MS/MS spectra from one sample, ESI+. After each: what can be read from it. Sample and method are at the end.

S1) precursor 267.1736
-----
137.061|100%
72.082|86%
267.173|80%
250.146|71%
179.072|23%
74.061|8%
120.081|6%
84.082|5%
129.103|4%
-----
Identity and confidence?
[M+H]+ of C14H22N2O3, probably COc1cc(CCC(=O)NCCCCN)ccc1O. Class: Phenols. Estimated probability 0.76. It comes off at 197 s.
Ranked candidates for C14H22N2O3 [M+H]+: COc1cc(CCC(=O)NCCCCN)ccc1O 76% | none of these 24%
Peak formulas, by exact mass: 267.173 C14H23N2O3+ (precursor) | 250.146 C14H20NO3+ | 179.072 C10H11O3+ from *C(=O)CCc1ccc(O)c(OC)c1 | 137.061 C8H9O2+ from *Cc1ccc(O)c(OC)c1 | 129.103 C6H13N2O+ from *CC(=O)NCCCCN | 120.081 C8H10N+ | 84.082 C5H10N+ | 74.061 C3H8NO+ | 72.082 C4H10N+ from *CCCCN

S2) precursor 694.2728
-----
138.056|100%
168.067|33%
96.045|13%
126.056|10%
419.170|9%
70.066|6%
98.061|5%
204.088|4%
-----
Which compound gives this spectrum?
Fragments with one fitting formula: 70.066 C4H8N+. Ranked ion formulas (unconfirmed): C28H44N3O17+ 0.16; C40H40NO10+ 0.15. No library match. It comes off at 202 s.

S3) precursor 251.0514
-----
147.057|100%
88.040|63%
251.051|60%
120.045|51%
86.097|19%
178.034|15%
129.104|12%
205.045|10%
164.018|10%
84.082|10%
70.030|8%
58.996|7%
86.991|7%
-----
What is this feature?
Ion C11H11N2O3S+, likely [M+H]+ of C11H10N2O3S; structure open. This scan alone may not settle the call. Estimated probability 0.92. It comes off at 206 s.
Ranked candidates for C11H10N2O3S [M+H]+: O=C(O)C1CSC2(N1)C(=O)Nc1ccccc12 24% | O=C(O)C1CSC2Nc3ccccc3C(=O)N21 (in silico) 8% | none of these 68%
Peak formulas, by exact mass: 251.051 C11H11N2O3S+ (precursor) | 205.045 C10H9N2OS+ | 178.034 C9H8NOS+ | 164.018 C8H6NOS+ | 147.057 C8H7N2O+ | 120.045 C7H6NO+ | 88.040 C3H6NO2+ | 86.991 C3H3OS+ | 70.030 C3H4NO+ | 58.996 C2H3S+

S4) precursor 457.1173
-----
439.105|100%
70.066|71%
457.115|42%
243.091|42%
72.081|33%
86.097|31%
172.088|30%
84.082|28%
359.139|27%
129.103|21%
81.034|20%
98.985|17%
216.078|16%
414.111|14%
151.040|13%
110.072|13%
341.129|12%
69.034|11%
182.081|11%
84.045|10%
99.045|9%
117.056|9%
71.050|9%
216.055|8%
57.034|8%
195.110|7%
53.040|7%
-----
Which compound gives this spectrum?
[M+H]+ of C17H21N4O9P, probably flavin mononucleotide, Cc1cc2nc3c(O)nc(=O)nc-3n(CC(O)C(O)C(O)COP(=O)(O)O)c2cc1C. Class: Pteridines and derivatives. Estimated probability 0.88. It comes off at 210 s.
Ranked candidates for C17H21N4O9P [M+H]+: flavin mononucleotide, Cc1cc2nc3c(O)nc(=O)nc-3n(CC(O)C(O)C(O)COP(=O)(O)O)c2cc1C 88% | Cc1cc2nc3c(=O)[nH]c(=O)nc-3n(CC(O)C(OP(=O)(O)O)C(O)CO)c2cc1C 4% | none of these 8%
Peak formulas, by exact mass: 457.115 C17H22N4O9P+ (precursor) | 439.105 C17H20N4O8P+ | 414.111 C16H21N3O8P+ | 359.139 C17H19N4O5+ from *CC(O)C(O)C(O)Cn1c2nc(=O)nc(O)c-2nc2cc(C)c(C)cc21 | 216.055 C7H11N3O3P+ | 195.110 C5H15N4O4+ | 172.088 C10H10N3+ | 129.103 C6H13N2O+ | 117.056 C5H9O3+ | 110.072 C5H8N3+ | 99.045 C5H7O2+ | 86.097 C5H12N+ | 84.082 C5H10N+ | 84.045 C4H6NO+ | 81.034 C5H5O+ | 72.081 C4H10N+ | 71.050 C4H7O+ | 70.066 C4H8N+ | 69.034 C4H5O+ | 57.034 C3H5O+ | 53.040 C4H5+

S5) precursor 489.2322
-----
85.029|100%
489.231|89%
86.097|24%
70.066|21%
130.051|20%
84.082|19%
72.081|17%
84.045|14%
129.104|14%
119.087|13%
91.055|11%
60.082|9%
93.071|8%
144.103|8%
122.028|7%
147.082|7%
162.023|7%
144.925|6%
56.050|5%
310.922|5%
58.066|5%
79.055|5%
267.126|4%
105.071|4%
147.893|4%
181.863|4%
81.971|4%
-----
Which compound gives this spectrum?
Fragments with one fitting formula: 130.051 C5H8NO3+, 119.087 C9H11+, 93.071 C7H9+, 91.055 C7H7+, 86.097 C5H12N+, 85.029 C4H5O2+, 84.082 C5H10N+, 84.045 C4H6NO+, 72.081 C4H10N+, 70.066 C4H8N+, 60.082 C3H10N+. No formula scored well. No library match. It comes off at 219 s.

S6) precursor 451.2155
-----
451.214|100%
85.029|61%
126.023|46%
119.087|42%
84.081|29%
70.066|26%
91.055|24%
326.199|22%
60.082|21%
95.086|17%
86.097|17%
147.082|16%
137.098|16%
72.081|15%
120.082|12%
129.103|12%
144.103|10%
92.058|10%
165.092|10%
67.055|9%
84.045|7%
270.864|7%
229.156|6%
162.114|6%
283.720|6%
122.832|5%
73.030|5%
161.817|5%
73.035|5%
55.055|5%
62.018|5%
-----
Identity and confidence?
Fragments with one fitting formula: 120.082 C8H10N+, 119.087 C9H11+, 95.086 C7H11+, 91.055 C7H7+, 86.097 C5H12N+, 85.029 C4H5O2+, 84.081 C5H10N+, 84.045 C4H6NO+, 73.030 C3H5O2+, 72.081 C4H10N+, 70.066 C4H8N+, 67.055 C5H7+, 60.082 C3H10N+, 55.055 C4H7+. No formula scored well. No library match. It comes off at 226 s.

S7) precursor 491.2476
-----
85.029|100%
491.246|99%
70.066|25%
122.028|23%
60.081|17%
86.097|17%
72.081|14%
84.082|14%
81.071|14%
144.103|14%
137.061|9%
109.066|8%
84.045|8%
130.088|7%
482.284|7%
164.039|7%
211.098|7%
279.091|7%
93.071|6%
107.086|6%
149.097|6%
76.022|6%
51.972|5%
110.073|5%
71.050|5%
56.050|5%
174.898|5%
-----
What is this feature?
Fragments with one fitting formula: 107.086 C8H11+, 93.071 C7H9+, 86.097 C5H12N+, 85.029 C4H5O2+, 84.082 C5H10N+, 84.045 C4H6NO+, 81.071 C6H9+, 72.081 C4H10N+, 70.066 C4H8N+, 60.081 C3H10N+. No formula scored well. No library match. It comes off at 245 s.

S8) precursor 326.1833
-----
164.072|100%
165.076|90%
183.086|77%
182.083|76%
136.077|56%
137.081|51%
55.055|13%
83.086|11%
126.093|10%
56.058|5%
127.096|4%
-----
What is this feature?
Ranked ion formulas (unconfirmed): C13H28NO8+ 0.59; C17H28NO3S+ 0.10. Under C13H28NO8+: fragments: 183.086 C6H15O6+, 165.076 C6H13O5+, 164.072 C9H10NO2+, 137.081 C5H13O4+, 83.086 C6H11+, 55.055 C4H7+. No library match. It comes off at 249 s.

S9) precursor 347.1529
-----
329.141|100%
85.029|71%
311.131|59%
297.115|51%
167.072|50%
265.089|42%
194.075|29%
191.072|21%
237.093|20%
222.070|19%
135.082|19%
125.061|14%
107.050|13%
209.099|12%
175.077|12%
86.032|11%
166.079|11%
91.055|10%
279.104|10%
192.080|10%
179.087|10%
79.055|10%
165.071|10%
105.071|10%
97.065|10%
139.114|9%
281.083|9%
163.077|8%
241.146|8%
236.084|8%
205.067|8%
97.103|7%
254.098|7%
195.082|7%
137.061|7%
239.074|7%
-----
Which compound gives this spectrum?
[M+H]+ of C19H22O6; best candidate, uncertain: COC(=O)c1ccc(C2C(C(C)=O)C(=O)CC(C)(O)C2C(C)=O)cc1. Estimated probability 0.51. It comes off at 255 s.
Ranked candidates for C19H22O6 [M+H]+: COC(=O)c1ccc(C2C(C(C)=O)C(=O)CC(C)(O)C2C(C)=O)cc1 51% | none of these 49%
Peak formulas, by exact mass: 329.141 C19H21O5+ | 311.131 C19H19O4+ | 297.115 C18H17O4+ | 281.083 C17H13O4+ | 279.104 C18H15O3+ | 265.089 C17H13O3+ | 237.093 C16H13O2+ | 209.099 C15H13O+ | 195.082 C14H11O+ | 191.072 C11H11O3+ | 179.087 C14H11+ | 175.077 C11H11O2+ | 167.072 C9H11O3+ | 165.071 C13H9+ | 163.077 C10H11O2+ | 139.114 C9H15O+ | 137.061 C8H9O2+ | 135.082 C9H11O+ | 125.061 C7H9O2+ | 107.050 C7H7O+ | 105.071 C8H9+ | 97.103 C7H13+ | 97.065 C6H9O+ | 91.055 C7H7+ | 85.029 C4H5O2+ | 79.055 C6H7+

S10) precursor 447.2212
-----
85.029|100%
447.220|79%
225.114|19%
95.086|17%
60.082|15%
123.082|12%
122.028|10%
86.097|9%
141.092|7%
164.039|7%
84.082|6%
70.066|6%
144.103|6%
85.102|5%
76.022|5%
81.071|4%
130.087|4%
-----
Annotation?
Fragments with one fitting formula: 95.086 C7H11+, 86.097 C5H12N+, 85.029 C4H5O2+, 84.082 C5H10N+, 70.066 C4H8N+, 60.082 C3H10N+. No formula scored well. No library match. It comes off at 255 s.

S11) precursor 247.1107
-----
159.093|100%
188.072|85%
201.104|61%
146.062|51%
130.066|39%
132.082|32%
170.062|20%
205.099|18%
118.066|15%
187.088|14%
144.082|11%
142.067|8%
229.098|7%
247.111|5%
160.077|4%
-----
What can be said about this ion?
[M+H]+ of C13H14N2O3, probably N-Acetyltryptophan, CC(=O)NC(Cc1c[nH]c2ccccc12)C(=O)O. Class: Carboxylic acids and derivatives. Estimated probability 0.89. It comes off at 257 s.
Ranked candidates for C13H14N2O3 [M+H]+: N-Acetyltryptophan, CC(=O)NC(Cc1c[nH]c2ccccc12)C(=O)O 89% | none of these 11%
Peak formulas, by exact mass: 247.111 C13H15N2O3+ (precursor) | 229.098 C13H13N2O2+ | 205.099 C11H13N2O2+ | 201.104 C12H13N2O+ | 188.072 C11H10NO2+ from *C(Cc1c[nH]c2ccccc12)C(=O)O | 187.088 C11H11N2O+ | 170.062 C11H8NO+ | 160.077 C10H10NO+ | 159.093 C10H11N2+ tryptophan immonium | 146.062 C9H8NO+ | 144.082 C10H10N+ | 142.067 C10H8N+ | 132.082 C9H10N+ from *Cc1c[nH]c2ccccc12 | 130.066 C9H8N+ indolylmethyl (quinolinium) | 118.066 C8H8N+ from *c1c[nH]c2ccccc12

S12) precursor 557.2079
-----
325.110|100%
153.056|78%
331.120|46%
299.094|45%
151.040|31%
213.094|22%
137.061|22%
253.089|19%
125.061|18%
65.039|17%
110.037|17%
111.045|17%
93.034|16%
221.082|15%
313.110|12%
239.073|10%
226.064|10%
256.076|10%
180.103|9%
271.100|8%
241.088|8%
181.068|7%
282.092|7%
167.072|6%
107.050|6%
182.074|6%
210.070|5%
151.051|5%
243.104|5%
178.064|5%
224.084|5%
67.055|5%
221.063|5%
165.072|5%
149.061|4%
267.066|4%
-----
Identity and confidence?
Fragments with one fitting formula: 65.039 C5H5+. Ranked ion formulas (unconfirmed): C29H33O11+ 0.14. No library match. It comes off at 287 s.

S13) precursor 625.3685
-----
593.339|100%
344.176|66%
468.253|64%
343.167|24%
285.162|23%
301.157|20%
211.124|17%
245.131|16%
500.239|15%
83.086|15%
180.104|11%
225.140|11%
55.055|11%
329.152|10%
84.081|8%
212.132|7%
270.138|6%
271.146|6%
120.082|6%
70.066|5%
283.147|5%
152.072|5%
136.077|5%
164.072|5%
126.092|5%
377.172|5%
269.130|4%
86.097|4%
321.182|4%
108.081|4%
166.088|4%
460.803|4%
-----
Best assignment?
Precursor loses CH4O to 593.339. Fragments with one fitting formula: 120.082 C8H10N+, 84.081 C5H10N+, 83.086 C6H11+, 70.066 C4H8N+, 55.055 C4H7+. No formula scored well. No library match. It comes off at 290 s.

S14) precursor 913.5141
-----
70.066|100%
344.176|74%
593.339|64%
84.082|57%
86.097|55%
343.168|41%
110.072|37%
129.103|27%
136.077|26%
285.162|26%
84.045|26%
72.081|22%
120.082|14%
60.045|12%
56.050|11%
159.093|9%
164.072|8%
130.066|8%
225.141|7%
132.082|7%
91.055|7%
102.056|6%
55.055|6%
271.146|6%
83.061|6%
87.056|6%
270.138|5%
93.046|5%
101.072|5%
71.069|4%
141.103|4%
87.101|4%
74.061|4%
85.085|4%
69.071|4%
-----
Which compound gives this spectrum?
Fragments with one fitting formula: 132.082 C9H10N+, 130.066 C9H8N+, 120.082 C8H10N+, 102.056 C4H8NO2+, 91.055 C7H7+, 87.056 C3H7N2O+, 86.097 C5H12N+, 84.082 C5H10N+, 84.045 C4H6NO+, 83.061 C4H7N2+, 72.081 C4H10N+, 70.066 C4H8N+, 60.045 C2H6NO+, 56.050 C3H6N+, 55.055 C4H7+. No formula scored well. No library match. It comes off at 292 s.

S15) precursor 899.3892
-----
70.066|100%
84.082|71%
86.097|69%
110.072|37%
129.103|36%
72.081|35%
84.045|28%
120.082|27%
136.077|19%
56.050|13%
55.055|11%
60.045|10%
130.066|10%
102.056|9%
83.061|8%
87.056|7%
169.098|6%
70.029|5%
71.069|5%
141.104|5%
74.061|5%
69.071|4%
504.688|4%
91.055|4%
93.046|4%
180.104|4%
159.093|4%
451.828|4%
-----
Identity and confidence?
Fragments with one fitting formula: 130.066 C9H8N+, 120.082 C8H10N+, 102.056 C4H8NO2+, 87.056 C3H7N2O+, 86.097 C5H12N+, 84.082 C5H10N+, 84.045 C4H6NO+, 83.061 C4H7N2+, 72.081 C4H10N+, 70.066 C4H8N+, 70.029 C3H4NO+, 60.045 C2H6NO+, 56.050 C3H6N+, 55.055 C4H7+. No formula scored well. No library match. It comes off at 293 s.

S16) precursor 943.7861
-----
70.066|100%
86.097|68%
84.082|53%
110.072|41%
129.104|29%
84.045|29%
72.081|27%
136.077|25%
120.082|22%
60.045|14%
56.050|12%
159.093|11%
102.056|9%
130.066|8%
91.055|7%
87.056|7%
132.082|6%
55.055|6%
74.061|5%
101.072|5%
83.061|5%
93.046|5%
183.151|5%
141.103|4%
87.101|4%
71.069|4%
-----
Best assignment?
Fragments with one fitting formula: 132.082 C9H10N+, 130.066 C9H8N+, 120.082 C8H10N+, 102.056 C4H8NO2+, 101.072 C4H9N2O+, 91.055 C7H7+, 87.056 C3H7N2O+, 86.097 C5H12N+, 84.082 C5H10N+, 84.045 C4H6NO+, 83.061 C4H7N2+, 74.061 C3H8NO+, 72.081 C4H10N+, 70.066 C4H8N+, 60.045 C2H6NO+, 56.050 C3H6N+, 55.055 C4H7+. No formula scored well. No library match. It comes off at 293 s.

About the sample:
Organism or sample type: Mus musculus
MS platform: Q Exactive
Project: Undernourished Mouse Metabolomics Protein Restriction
